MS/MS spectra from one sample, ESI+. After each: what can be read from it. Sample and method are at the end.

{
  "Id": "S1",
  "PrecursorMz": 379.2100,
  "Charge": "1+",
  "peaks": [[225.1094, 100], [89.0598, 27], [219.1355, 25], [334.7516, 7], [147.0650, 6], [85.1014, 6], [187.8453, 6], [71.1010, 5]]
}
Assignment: Small ions: 147.0650 C6H11O4+, 89.0598 C4H9O2+, 85.1014 C6H13+. Often a marker: 89.0598 (polyethylene glycol unit); isomers are possible. Formula: undetermined. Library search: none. tR 380 s.

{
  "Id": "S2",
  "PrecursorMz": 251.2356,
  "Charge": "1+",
  "peaks": [[169.1584, 100, "C11H21O+ (C6H10 lost)"], [95.0853, 80, "C7H11+ (C10H20O lost)"], [251.2363, 73, "precursor"], [81.0699, 46, "C6H9+ (C11H22O lost)"], [109.1011, 40, "C8H13+ (C9H18O lost)"], [67.0544, 26, "C5H7+ (C12H24O lost)"], [57.0338, 25, "C3H5O+ (C14H26 lost)"], [57.0702, 24, "C4H9+ (C13H22O lost)"], [121.1011, 24, "C9H13+ (C8H18O lost)"], [71.0857, 18, "C5H11+ (C12H20O lost)"], [69.0702, 16, "C5H9+ (C12H22O lost)"], [83.0855, 12, "C6H11+ (C11H20O lost)"], [97.1010, 11, "C7H13+ (C10H18O lost)"], [93.0698, 10, "C7H9+ (C10H22O lost)"], [141.1270, 9, "C9H17O+ (C8H14 lost)"], [151.1480, 9, "C11H19+ (C6H12O lost)"], [135.1168, 9, "C10H15+ (C7H16O lost)"], [55.0546, 8, "C4H7+ (C13H24O lost)"], [123.1165, 8, "C9H15+ (C8H16O lost)"], [107.0849, 4], [85.0647, 4]]
}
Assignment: Likely formula C17H30O ([M+H]+, ion C17H31O+). Class: Organooxygen compounds. (p = 0.85). tR 412 s.
Chance of each structure for C17H30O [M+H]+: CCCCCCCCC(=O)C=CC1CCCCC1 (in silico): 11%; something else: 89%

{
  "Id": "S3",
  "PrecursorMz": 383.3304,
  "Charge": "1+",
  "peaks": [[383.3307, 100, "precursor"], [81.0699, 29, "C6H9+"], [216.9234, 8], [150.1642, 7], [264.0637, 7], [53.0266, 5]]
}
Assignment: Tentative composition C27H43O+. Class: Steroids and steroid derivatives. (p = 0.72). tR 622 s.
Chance of each structure for C27H42O [M+H]+: 3,5-cholestadien-7-one, CC(C)CCCC(C)C1CCC2C3C(=O)C=C4C=CCCC4(C)C3CCC12C: 40%; something else: 60%

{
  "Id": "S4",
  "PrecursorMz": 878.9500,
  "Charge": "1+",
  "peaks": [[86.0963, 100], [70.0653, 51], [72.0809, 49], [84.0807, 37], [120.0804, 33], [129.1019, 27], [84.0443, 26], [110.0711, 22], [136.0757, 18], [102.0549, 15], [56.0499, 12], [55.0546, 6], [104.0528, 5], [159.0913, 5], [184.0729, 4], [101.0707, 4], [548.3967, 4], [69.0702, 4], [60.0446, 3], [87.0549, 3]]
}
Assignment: Small ions: 136.0757 C8H10NO+, 129.1019 C6H13N2O+, 120.0804 C8H10N+, 110.0711 C5H8N3+, 102.0549 C4H8NO2+, 86.0963 C5H12N+, 84.0807 C5H10N+, 84.0443 C4H6NO+, 72.0809 C4H10N+, 70.0653 C4H8N+, 56.0499 C3H6N+, 55.0546 C4H7+. Often a marker: 136.0757 (tyrosine immonium), 120.0804 (phenylalanine immonium), 110.0711 (histidine immonium); isomers are possible. Formula: undetermined. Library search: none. tR 326 s.

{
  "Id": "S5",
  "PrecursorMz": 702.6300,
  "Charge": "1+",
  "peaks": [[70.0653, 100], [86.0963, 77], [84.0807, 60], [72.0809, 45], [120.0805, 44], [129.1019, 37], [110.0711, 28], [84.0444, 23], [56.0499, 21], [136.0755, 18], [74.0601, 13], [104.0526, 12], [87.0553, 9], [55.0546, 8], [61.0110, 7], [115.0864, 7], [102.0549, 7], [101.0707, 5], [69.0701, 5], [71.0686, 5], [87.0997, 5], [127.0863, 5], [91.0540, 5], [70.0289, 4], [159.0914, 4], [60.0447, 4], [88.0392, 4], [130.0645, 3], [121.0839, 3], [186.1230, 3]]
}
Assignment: Small ions: 136.0755 C8H10NO+, 129.1019 C6H13N2O+, 120.0805 C8H10N+, 115.0864 C5H11N2O+, 110.0711 C5H8N3+, 102.0549 C4H8NO2+, 101.0707 C4H9N2O+, 87.0553 C3H7N2O+, 86.0963 C5H12N+, 84.0807 C5H10N+, 84.0444 C4H6NO+, 74.0601 C3H8NO+, 72.0809 C4H10N+, 70.0653 C4H8N+, 69.0701 C5H9+, 56.0499 C3H6N+, 55.0546 C4H7+. Often a marker: 136.0755 (tyrosine immonium), 120.0805 (phenylalanine immonium), 110.0711 (histidine immonium); isomers are possible. Ranked ion formulas (unconfirmed): C44H84N3OS+, score 0.15. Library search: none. tR 244 s.

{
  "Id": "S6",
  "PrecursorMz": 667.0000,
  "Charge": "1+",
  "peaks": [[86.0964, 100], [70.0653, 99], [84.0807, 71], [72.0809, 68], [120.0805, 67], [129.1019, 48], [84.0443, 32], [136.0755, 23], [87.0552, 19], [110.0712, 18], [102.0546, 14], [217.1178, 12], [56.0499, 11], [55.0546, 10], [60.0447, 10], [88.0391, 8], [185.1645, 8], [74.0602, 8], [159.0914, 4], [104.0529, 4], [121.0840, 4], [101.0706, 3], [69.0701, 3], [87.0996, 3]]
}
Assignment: Small ions: 136.0755 C8H10NO+, 129.1019 C6H13N2O+, 120.0805 C8H10N+, 110.0712 C5H8N3+, 102.0546 C4H8NO2+, 88.0391 C3H6NO2+, 87.0552 C3H7N2O+, 86.0964 C5H12N+, 84.0807 C5H10N+, 84.0443 C4H6NO+, 74.0602 C3H8NO+, 72.0809 C4H10N+, 70.0653 C4H8N+, 60.0447 C2H6NO+, 56.0499 C3H6N+, 55.0546 C4H7+. Often a marker: 136.0755 (tyrosine immonium), 120.0805 (phenylalanine immonium), 110.0712 (histidine immonium); isomers are possible. Formula: undetermined. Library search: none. tR 236 s.

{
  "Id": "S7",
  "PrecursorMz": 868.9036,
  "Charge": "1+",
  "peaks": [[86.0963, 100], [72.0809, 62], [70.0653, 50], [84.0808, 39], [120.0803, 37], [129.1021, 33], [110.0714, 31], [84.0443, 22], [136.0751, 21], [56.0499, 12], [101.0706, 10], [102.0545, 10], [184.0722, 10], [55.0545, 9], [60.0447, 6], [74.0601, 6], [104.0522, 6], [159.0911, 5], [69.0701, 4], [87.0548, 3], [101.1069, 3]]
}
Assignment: Small ions: 159.0911 C10H11N2+, 136.0751 C8H10NO+, 129.1021 C6H13N2O+, 120.0803 C8H10N+, 110.0714 C5H8N3+, 102.0545 C4H8NO2+, 101.0706 C4H9N2O+, 86.0963 C5H12N+, 84.0808 C5H10N+, 84.0443 C4H6NO+, 74.0601 C3H8NO+, 72.0809 C4H10N+, 70.0653 C4H8N+, 60.0447 C2H6NO+, 56.0499 C3H6N+, 55.0545 C4H7+. Often a marker: 136.0751 (tyrosine immonium), 120.0803 (phenylalanine immonium), 110.0714 (histidine immonium); isomers are possible. Formula: undetermined. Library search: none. tR 329 s.

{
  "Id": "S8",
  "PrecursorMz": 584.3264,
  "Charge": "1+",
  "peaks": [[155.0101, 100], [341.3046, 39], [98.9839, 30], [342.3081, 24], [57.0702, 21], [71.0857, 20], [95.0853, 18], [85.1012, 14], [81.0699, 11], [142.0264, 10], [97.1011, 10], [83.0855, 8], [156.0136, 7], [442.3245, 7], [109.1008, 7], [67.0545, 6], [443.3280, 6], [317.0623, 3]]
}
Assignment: Likely the lipid LPI 18:0 (C27H53O12P, [M+H-H2O]+). What was isolated is the M+1 isotope of that ion. (p = 0.74). tR 417 s.

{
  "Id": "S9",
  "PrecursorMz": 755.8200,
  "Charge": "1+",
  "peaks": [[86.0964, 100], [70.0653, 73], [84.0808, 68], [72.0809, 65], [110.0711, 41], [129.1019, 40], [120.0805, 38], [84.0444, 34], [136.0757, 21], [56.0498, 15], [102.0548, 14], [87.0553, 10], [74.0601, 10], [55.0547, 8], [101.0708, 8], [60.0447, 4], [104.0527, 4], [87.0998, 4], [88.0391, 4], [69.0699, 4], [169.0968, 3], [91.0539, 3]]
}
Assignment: Small ions: 136.0757 C8H10NO+, 129.1019 C6H13N2O+, 120.0805 C8H10N+, 110.0711 C5H8N3+, 102.0548 C4H8NO2+, 101.0708 C4H9N2O+, 87.0553 C3H7N2O+, 86.0964 C5H12N+, 84.0808 C5H10N+, 84.0444 C4H6NO+, 74.0601 C3H8NO+, 72.0809 C4H10N+, 70.0653 C4H8N+, 56.0498 C3H6N+, 55.0547 C4H7+. Often a marker: 136.0757 (tyrosine immonium), 120.0805 (phenylalanine immonium), 110.0711 (histidine immonium); isomers are possible. Formula: undetermined. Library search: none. tR 265 s.

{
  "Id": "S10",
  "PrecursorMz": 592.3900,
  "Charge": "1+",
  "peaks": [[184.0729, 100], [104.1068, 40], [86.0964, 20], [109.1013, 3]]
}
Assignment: Small ions: 104.1068 C5H14NO+, 86.0964 C5H12N+. Often a marker: 104.1068 (choline); isomers are possible. Formula: undetermined. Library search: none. tR 412 s.

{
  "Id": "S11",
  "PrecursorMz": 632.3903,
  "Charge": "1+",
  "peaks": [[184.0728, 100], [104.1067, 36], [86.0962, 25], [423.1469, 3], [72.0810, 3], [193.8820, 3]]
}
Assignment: Ranked ion formulas (unconfirmed): C32H59NO9P+, score 0.52. If C32H59NO9P+: fragment formulas: 184.0728 C5H15NO4P+, 104.1067 C5H14NO+, 86.0962 C5H12N+. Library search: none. tR 393 s.

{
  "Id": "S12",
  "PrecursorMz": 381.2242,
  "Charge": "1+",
  "peaks": [[381.2240, 100, "precursor"], [121.0646, 33, "C8H9O+"], [159.0800, 21, "C11H11O+"], [149.0597, 12, "C9H9O2+"], [107.0491, 9, "C7H7O+"], [93.0697, 9, "C7H9+"], [233.1162, 7], [95.0855, 6, "C7H11+"], [79.0542, 5, "C6H7+"]]
}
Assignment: Tentative composition C19H34NaO6+. Another ion of the same compound would help confirm this. (p = 0.59). tR 283 s.

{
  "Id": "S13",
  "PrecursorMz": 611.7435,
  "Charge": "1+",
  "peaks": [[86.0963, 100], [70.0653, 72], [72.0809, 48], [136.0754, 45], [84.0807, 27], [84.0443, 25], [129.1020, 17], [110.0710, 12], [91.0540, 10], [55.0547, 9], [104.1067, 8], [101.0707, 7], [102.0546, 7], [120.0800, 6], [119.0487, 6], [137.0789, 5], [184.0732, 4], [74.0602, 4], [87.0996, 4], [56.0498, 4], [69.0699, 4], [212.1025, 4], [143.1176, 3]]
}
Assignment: Small ions: 136.0754 C8H10NO+, 129.1020 C6H13N2O+, 120.0800 C8H10N+, 110.0710 C5H8N3+, 104.1067 C5H14NO+, 102.0546 C4H8NO2+, 101.0707 C4H9N2O+, 91.0540 C7H7+, 86.0963 C5H12N+, 84.0807 C5H10N+, 84.0443 C4H6NO+, 72.0809 C4H10N+, 70.0653 C4H8N+, 55.0547 C4H7+. Often a marker: 136.0754 (tyrosine immonium), 84.0807 (lysine or pipecolate immonium), 84.0443 (glutamate or glutamine fragment); isomers are possible. Formula: undetermined. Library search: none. tR 266 s.

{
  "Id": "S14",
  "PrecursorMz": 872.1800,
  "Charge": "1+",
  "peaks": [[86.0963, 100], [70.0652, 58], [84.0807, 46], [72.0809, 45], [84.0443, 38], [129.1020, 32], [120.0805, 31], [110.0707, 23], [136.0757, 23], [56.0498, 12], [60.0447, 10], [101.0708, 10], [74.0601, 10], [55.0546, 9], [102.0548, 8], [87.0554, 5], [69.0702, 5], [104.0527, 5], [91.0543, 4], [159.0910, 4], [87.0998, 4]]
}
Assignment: Small ions: 136.0757 C8H10NO+, 129.1020 C6H13N2O+, 120.0805 C8H10N+, 110.0707 C5H8N3+, 102.0548 C4H8NO2+, 101.0708 C4H9N2O+, 87.0554 C3H7N2O+, 86.0963 C5H12N+, 84.0807 C5H10N+, 84.0443 C4H6NO+, 74.0601 C3H8NO+, 72.0809 C4H10N+, 70.0652 C4H8N+, 69.0702 C5H9+, 60.0447 C2H6NO+, 56.0498 C3H6N+, 55.0546 C4H7+. Often a marker: 136.0757 (tyrosine immonium), 120.0805 (phenylalanine immonium), 110.0707 (histidine immonium); isomers are possible. Formula: undetermined. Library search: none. tR 289 s.

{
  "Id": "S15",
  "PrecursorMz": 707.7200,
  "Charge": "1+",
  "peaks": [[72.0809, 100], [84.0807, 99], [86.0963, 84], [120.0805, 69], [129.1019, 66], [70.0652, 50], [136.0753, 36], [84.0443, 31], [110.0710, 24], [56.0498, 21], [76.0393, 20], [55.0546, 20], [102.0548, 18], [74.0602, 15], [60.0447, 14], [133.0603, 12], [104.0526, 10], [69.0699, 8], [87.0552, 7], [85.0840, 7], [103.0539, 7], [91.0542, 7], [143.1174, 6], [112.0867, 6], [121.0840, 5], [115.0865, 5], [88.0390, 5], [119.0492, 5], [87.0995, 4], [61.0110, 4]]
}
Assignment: Small ions: 143.1174 C7H15N2O+, 136.0753 C8H10NO+, 129.1019 C6H13N2O+, 120.0805 C8H10N+, 115.0865 C5H11N2O+, 112.0867 C5H10N3+, 110.0710 C5H8N3+, 103.0539 C8H7+, 102.0548 C4H8NO2+, 91.0542 C7H7+, 88.0390 C3H6NO2+, 87.0552 C3H7N2O+, 86.0963 C5H12N+, 84.0807 C5H10N+, 84.0443 C4H6NO+, 76.0393 C2H6NO2+, 74.0602 C3H8NO+, 72.0809 C4H10N+, 70.0652 C4H8N+, 69.0699 C5H9+, 60.0447 C2H6NO+, 56.0498 C3H6N+, 55.0546 C4H7+. Often a marker: 136.0753 (tyrosine immonium), 120.0805 (phenylalanine immonium), 110.0710 (histidine immonium); isomers are possible. Formula: undetermined. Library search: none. tR 258 s.

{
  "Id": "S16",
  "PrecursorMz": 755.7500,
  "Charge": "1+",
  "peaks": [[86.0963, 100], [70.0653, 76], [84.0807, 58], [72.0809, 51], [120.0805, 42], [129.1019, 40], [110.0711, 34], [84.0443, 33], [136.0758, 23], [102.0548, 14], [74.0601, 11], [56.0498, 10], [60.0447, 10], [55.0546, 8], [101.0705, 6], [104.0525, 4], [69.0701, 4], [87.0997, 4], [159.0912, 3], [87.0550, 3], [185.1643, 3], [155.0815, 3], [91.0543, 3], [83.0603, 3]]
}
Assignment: Small ions: 136.0758 C8H10NO+, 129.1019 C6H13N2O+, 120.0805 C8H10N+, 110.0711 C5H8N3+, 102.0548 C4H8NO2+, 101.0705 C4H9N2O+, 86.0963 C5H12N+, 84.0807 C5H10N+, 84.0443 C4H6NO+, 74.0601 C3H8NO+, 72.0809 C4H10N+, 70.0653 C4H8N+, 60.0447 C2H6NO+, 56.0498 C3H6N+, 55.0546 C4H7+. Often a marker: 136.0758 (tyrosine immonium), 120.0805 (phenylalanine immonium), 110.0711 (histidine immonium); isomers are possible. Formula: undetermined. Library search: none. tR 272 s.

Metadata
Organism or sample type: Mus musculus
Mass spectrometer: Q Exactive
Preparation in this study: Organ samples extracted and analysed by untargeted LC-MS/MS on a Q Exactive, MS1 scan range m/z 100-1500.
Material: thymus
Sex: female
Project: ABX 3D Mouse Plates 22-28
